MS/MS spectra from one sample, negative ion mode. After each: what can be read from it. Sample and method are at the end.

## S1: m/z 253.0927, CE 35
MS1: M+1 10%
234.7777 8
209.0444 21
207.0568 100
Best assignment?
Ion formula probably C9H17O8-. Much of the strong signal is not assigned to this ion. It comes off at 28.0 min.

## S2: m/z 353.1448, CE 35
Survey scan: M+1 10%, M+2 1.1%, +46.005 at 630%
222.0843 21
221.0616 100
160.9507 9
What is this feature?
Ion formula probably C14H25O10-. Another ion of the same compound would help confirm this. Much of the strong signal is not assigned to this ion. It comes off at 28.1 min.

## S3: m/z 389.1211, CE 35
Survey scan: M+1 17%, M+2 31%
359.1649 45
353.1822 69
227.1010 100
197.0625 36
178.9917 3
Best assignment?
Ion formula probably C14H26ClO10-. Another ion of the same compound would help confirm this. Much of the strong signal is not assigned to this ion. It comes off at 28.1 min.

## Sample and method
Listed for the study as a whole: Petroselinum crispum, blank sample
Mass spectrometer: LTQ-FT (Thermo Fisher Scientific)
Sample: tissue: shoot; treatment: cultivation shelf grown; organism: Petroselinum crispum; cultivar: Paramount
Study: LC-MS analysis of parsley
